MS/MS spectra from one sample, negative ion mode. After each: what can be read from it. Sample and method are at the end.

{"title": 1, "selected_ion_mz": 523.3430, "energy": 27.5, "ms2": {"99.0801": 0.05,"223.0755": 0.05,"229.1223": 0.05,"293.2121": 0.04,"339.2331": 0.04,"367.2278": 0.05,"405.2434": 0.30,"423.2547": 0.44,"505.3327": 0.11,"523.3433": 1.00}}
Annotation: Tentative composition C33H47O5-. Confidence 0.83.
Annotated peaks: 293.2121 C18H29O3- | 339.2331 C23H31O2- | 367.2278 C24H31O3- | 405.2434 C27H33O3- | 423.2547 C27H35O4- | 505.3327 C33H45O4- | 523.3433 precursor

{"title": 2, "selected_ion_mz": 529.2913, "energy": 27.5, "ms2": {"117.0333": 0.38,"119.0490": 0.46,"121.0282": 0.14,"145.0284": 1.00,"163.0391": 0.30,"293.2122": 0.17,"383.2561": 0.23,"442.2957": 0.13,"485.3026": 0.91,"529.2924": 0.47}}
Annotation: Losses from the precursor: CO2 to 485.3026.

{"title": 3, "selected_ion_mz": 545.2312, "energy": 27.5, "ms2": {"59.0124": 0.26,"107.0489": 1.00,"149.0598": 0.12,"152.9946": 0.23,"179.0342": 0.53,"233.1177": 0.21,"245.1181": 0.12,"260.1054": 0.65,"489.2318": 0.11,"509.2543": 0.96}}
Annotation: Tentative composition C30H38ClO7-.

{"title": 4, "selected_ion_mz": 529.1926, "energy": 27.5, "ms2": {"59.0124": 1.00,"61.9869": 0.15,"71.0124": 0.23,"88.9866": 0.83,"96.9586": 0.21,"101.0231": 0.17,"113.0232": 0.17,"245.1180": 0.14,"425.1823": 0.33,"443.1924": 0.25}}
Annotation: The ion is C24H33O13-.

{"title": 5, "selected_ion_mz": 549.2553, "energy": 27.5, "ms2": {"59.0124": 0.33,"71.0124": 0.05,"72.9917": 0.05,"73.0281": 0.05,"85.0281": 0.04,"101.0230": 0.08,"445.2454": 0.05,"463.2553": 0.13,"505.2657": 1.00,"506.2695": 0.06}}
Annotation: Losses from the precursor: CO2 to 505.2657, C3H2O3 to 463.2553.

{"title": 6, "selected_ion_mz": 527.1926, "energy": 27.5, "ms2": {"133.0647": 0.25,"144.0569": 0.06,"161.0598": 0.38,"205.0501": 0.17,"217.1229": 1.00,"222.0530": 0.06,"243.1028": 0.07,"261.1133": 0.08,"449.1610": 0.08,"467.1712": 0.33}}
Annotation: Losses from the precursor: C2H4O2 to 467.1712. Low-mass fragments fit 144.0569 C8H6N3-. Candidate ion formulas, none certain: C21H31N6O8S- (100% of fragment height).

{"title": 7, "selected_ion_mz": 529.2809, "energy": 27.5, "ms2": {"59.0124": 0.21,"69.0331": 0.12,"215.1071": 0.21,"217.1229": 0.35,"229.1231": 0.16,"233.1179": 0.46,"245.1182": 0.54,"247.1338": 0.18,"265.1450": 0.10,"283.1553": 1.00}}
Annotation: Tentative composition C30H41O8-. Confidence 0.80.
Annotated peaks: 215.1071 C14H15O2- | 217.1229 C14H17O2- | 229.1231 C15H17O2- | 233.1179 C14H17O3- | 245.1182 C15H17O3- | 247.1338 C15H19O3- | 265.1450 C15H21O4- | 283.1553 C15H23O5-

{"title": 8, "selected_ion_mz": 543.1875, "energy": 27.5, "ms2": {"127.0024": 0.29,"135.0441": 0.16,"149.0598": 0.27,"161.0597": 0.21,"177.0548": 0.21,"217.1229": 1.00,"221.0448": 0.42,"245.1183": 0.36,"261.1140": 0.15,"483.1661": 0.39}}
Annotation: Losses from the precursor: C2H4O2 to 483.1661.

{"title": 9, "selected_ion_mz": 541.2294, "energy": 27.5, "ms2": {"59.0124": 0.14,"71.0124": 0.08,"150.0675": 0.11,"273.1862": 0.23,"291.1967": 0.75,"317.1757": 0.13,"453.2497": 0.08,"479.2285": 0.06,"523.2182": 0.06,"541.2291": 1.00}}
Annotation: Likely formula C26H38O12 ([M-H]-, ion C26H37O12-). Confidence 0.76.
Annotated peaks: 273.1862 C18H25O2- | 291.1967 C18H27O3- | 317.1757 C19H25O4- | 453.2497 C24H37O8- | 479.2285 C25H35O9- | 523.2182 C26H35O11- | 541.2291 precursor

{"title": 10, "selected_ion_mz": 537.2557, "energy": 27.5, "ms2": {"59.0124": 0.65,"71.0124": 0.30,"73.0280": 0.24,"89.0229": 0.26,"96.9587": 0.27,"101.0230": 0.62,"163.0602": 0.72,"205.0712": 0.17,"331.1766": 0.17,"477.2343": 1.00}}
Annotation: Tentative composition C24H41O13-. This spectrum alone may not be enough to confirm it.

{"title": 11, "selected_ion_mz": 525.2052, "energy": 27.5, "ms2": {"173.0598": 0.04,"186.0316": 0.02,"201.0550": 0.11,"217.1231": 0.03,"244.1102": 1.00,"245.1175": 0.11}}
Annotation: Likely formula C30H34O6 ([M+Cl]-, ion C30H34ClO6-). Confidence 0.71.
Annotated peaks: 201.0550 C12H9O3- | 244.1102 C15H16O3-•

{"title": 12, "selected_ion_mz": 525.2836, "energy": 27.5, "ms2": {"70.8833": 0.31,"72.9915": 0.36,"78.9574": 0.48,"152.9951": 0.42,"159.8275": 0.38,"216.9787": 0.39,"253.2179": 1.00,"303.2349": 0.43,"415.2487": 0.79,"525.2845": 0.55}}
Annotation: Tentative composition C24H46O10P-.

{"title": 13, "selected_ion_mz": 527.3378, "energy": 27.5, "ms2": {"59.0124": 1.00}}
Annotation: Likely formula C32H48O6 ([M-H]-, ion C32H47O6-).

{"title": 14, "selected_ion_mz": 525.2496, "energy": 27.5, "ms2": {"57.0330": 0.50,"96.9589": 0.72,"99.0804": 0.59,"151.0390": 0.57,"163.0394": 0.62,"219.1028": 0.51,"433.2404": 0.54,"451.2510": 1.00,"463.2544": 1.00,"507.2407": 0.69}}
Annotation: The ion is C30H37O8-.

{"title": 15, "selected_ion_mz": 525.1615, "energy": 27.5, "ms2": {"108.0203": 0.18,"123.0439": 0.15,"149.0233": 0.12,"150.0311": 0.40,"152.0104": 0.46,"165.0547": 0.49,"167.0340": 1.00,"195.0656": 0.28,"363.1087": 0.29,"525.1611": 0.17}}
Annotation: Losses from the precursor: C6H10O5 to 363.1087. Low-mass fragments fit 150.0311 C6H4N3O2-, 108.0203 C4H2N3O-.

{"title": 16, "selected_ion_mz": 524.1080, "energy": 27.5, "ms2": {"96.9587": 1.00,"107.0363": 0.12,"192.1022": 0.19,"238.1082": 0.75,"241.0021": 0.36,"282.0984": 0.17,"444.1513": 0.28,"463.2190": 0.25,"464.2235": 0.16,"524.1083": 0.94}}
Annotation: Losses from the precursor: SO3 to 444.1513. Low-mass fragments fit 107.0363 C4H3N4-.

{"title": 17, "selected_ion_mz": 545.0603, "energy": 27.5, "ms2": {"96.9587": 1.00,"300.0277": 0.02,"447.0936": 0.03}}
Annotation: Likely inorganic or metal-containing ion. Confidence 0.80.

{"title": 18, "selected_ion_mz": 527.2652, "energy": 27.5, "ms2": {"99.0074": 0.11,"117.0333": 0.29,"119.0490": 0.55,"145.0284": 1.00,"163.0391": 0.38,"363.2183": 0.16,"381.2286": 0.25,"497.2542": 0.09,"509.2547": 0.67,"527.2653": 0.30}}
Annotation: The ion is C30H39O8-.

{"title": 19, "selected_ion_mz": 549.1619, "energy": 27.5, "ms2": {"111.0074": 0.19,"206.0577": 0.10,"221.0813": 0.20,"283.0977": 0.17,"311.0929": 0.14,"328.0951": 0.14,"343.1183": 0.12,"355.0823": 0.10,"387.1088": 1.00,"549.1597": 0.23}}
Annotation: Likely formula C26H30O13 ([M-H]-, ion C26H29O13-). Confidence 0.83.
Annotated peaks: 221.0813 C12H13O4- | 283.0977 C17H15O4- | 311.0929 C18H15O5- | 328.0951 C18H16O6-• | 343.1183 C19H19O6- | 355.0823 C19H15O7- | 387.1088 C20H19O8- | 549.1597 precursor

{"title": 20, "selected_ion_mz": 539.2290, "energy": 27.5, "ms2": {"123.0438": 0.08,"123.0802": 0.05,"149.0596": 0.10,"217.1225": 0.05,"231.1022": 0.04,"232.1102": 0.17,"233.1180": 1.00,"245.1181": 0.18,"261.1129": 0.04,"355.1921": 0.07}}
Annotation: Tentative composition C30H35O9-. Confidence 0.57.
Annotated peaks: 231.1022 C14H15O3- | 232.1102 C14H16O3-• | 233.1180 C14H17O3- | 245.1181 C15H17O3- | 261.1129 C15H17O4- | 355.1921 C22H27O4-

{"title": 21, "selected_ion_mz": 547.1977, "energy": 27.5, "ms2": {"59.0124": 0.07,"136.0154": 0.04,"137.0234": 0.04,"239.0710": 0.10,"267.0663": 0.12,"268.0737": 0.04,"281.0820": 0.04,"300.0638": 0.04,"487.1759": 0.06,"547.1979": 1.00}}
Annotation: Tentative composition C31H31O9-. Confidence 0.61.
Annotated peaks: 239.0710 C15H11O3- | 267.0663 C16H11O4- | 268.0737 C16H12O4-• | 281.0820 C17H13O4- | 300.0638 C16H12O6-• | 487.1759 C29H27O7- | 547.1979 precursor

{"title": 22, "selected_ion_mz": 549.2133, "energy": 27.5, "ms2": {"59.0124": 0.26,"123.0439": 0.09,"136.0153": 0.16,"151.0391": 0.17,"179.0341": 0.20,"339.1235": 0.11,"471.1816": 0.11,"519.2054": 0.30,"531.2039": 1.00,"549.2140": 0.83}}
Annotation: Tentative composition C31H33O9-. Confidence 0.57.
Chance of each structure for C31H34O9 [M-H]-: 0.38 Lappaol b, COc1cc(C2Oc3c(OC)cc(CC4C(=O)OCC4Cc4ccc(OC)c(OC)c4)cc3C2CO)ccc1O | 0.04 COc1cc(CC2C(=O)OCC2(C)Cc2cc(OC)c3c(c2)C(CO)C(c2ccc(O)c(OC)c2)O3)ccc1O | 0.58 none of these
Annotated peaks: 339.1235 C20H19O5- | 471.1816 C29H27O6- | 531.2039 C31H31O8- | 549.2140 precursor

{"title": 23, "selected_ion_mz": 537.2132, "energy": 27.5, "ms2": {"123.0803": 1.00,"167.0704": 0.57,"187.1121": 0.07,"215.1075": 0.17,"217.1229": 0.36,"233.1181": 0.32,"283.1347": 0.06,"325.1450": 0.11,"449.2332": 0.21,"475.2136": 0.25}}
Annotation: Tentative composition C30H33O9-.

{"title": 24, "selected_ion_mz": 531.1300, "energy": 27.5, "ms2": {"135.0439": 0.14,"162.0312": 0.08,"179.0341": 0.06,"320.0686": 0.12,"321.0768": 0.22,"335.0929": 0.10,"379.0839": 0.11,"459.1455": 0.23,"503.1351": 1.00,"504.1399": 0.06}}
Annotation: Tentative composition C29H23O10-. Confidence 0.87.
Annotated peaks: 320.0686 C19H12O5-• | 321.0768 C19H13O5- | 335.0929 C20H15O5- | 379.0839 C21H15O7- | 459.1455 C27H23O7- | 503.1351 C28H23O9-

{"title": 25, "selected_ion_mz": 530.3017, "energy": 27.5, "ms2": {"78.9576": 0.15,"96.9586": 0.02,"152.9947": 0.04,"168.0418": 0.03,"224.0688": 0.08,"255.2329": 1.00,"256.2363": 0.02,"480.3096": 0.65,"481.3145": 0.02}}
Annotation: Likely the lipid LPC 16:0 (C24H50NO7P, [M+Cl]-). Confidence 0.85.
Annotated peaks: 255.2329 C16H31O2-

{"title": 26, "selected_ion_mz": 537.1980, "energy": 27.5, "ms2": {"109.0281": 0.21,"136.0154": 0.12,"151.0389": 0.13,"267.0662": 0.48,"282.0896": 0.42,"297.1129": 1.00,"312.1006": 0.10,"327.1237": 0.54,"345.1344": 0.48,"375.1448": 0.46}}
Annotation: Tentatively COc1cc(C2OCC(C(O)c3ccc(OC4OC(CO)C(O)C(O)C4O)c(OC)c3)C2CO)ccc1O or a related isomer (C26H34O12, [M-H]-). Class: Lignan glycosides. Confidence 0.52.
Chance of each structure for C26H34O12 [M-H]-: 0.30 COc1cc(C(O)C2COC(c3ccc(OC4OC(CO)C(O)C(O)C4O)c(OC)c3)C2CO)ccc1O | 0.15 COc1cc(C2OCC(C(O)c3ccc(OC4OC(CO)C(O)C(O)C4O)c(OC)c3)C2CO)ccc1O | 0.03 olivil 4-O-glucopyranoside, COc1cc(CC2(O)COC(c3ccc(OC4OC(CO)C(O)C(O)C4O)c(OC)c3)C2CO)ccc1O | 0.52 none of these
Annotated peaks: 267.0662 C16H11O4- | 282.0896 C17H14O4-• | 297.1129 C18H17O4- | 312.1006 C18H16O5-• | 327.1237 C19H19O5- | 345.1344 C19H21O6- | 375.1448 C20H23O7-

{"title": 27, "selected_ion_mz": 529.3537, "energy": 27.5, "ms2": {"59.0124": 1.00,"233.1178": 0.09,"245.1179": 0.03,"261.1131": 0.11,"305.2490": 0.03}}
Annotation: Tentative composition C32H49O6-.

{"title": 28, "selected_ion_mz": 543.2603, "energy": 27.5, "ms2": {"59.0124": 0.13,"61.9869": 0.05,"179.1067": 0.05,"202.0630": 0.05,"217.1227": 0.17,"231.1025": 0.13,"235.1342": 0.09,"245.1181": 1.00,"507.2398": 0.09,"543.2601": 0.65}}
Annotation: Tentative composition C30H39O9-. Confidence 0.81.
Annotated peaks: 217.1227 C14H17O2- | 231.1025 C14H15O3- | 235.1342 C14H19O3- | 245.1181 C15H17O3- | 507.2398 C30H35O7- | 543.2601 precursor

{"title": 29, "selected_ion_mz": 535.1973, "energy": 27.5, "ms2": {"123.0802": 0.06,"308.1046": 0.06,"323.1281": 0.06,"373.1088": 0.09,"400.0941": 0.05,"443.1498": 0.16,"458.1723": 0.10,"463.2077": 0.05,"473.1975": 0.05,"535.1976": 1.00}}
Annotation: Tentative composition C30H31O9-. Confidence 0.57.
Annotated peaks: 373.1088 C23H17O5- | 443.1498 C27H23O6- | 473.1975 C29H29O6- | 535.1976 precursor

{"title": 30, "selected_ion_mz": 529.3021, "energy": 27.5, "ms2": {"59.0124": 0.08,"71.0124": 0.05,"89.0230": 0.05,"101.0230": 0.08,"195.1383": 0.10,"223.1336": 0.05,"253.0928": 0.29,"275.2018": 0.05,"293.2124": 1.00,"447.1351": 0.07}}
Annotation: Tentative composition C27H45O10-. This spectrum alone may not be enough to confirm it. Confidence 0.70.
Annotated peaks: 195.1383 C12H19O2- | 223.1336 C13H19O3- | 253.0928 C9H17O8- | 275.2018 C18H27O2- | 293.2124 C18H29O3-

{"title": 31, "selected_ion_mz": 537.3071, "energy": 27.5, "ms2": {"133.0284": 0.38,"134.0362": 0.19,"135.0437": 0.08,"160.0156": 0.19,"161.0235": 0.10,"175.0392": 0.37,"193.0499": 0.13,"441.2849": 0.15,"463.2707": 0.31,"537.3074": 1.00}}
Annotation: The ion is C29H45O9-.

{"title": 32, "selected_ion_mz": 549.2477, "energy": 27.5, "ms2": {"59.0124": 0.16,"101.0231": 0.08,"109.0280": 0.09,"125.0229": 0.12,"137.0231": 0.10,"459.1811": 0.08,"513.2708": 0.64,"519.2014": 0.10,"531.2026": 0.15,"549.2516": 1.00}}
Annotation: Losses from the precursor: HCl to 513.2708.

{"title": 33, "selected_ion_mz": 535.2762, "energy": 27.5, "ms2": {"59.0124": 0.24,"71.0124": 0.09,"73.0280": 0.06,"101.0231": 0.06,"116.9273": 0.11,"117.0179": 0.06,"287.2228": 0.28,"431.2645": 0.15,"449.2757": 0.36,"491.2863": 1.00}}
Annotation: Losses from the precursor: CO2 to 491.2863, C3H2O3 to 449.2757.

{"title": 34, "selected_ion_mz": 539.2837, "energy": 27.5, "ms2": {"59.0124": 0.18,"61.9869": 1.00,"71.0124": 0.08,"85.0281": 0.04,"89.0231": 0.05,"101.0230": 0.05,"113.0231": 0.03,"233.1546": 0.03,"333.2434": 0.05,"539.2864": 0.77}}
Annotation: Tentative composition C28H43O10-. Some main peaks are unassigned, so the spectrum may be mixed.

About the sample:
Organism listed for the study: Ginkgo biloba
Acquired on: Q Exactive
Data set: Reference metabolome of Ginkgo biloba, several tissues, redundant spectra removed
